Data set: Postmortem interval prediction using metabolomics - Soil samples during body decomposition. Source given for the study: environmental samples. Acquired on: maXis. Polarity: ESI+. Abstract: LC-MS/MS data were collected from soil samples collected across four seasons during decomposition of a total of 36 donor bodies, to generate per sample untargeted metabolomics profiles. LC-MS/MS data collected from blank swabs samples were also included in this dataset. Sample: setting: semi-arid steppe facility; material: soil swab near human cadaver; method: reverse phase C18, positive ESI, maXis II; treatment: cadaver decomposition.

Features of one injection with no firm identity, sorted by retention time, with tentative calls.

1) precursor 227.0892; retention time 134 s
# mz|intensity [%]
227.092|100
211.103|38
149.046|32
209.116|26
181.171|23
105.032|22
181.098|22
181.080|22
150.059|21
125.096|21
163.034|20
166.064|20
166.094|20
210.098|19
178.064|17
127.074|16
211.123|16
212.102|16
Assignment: Tentative composition C11H15O5+. This scan alone may not settle the call.

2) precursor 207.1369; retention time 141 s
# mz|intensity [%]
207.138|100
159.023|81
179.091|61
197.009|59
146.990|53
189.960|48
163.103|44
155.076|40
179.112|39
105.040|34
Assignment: Tentative composition C13H19O2+. Another ion of the same compound would help confirm this. Much of the strong signal is not assigned to this ion.

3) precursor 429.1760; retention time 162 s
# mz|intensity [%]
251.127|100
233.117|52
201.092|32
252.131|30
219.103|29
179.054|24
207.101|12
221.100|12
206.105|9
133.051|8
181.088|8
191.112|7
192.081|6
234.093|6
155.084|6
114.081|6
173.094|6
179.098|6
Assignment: Formula candidates: C21H25N4O6+, score 0.14. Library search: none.

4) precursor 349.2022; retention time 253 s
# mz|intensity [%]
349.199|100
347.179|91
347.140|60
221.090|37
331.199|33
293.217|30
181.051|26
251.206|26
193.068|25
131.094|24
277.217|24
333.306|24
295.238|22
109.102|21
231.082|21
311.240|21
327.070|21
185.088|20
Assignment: By mass alone: 109.102 C8H13+. No formula scored well. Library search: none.

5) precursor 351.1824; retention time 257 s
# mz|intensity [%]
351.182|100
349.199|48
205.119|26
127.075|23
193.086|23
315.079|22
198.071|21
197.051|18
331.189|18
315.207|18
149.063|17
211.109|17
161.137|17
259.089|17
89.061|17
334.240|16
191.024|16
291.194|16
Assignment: Neutral losses: HCl to 315.207. By mass alone: 89.061 C4H9O2+. Often a marker: 89.061 (polyethylene glycol unit); isomers are possible. No formula scored well. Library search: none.

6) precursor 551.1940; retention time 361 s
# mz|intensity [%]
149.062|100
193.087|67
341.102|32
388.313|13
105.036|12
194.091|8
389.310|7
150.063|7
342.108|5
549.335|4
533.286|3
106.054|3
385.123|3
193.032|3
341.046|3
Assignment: Tentative composition C30H31O10+. Another ion of the same compound would help confirm this. Much of the strong signal is not assigned to this ion.

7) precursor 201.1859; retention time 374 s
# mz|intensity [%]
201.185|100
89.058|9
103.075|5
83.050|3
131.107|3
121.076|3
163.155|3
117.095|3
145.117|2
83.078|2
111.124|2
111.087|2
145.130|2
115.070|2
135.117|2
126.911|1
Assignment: Tentative composition C12H25O2+.

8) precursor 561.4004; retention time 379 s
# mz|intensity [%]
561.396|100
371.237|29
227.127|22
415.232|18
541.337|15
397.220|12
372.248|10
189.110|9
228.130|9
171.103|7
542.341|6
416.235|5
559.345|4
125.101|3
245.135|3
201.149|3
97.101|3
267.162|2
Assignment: By mass alone: 97.101 C7H13+. No formula scored well. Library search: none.
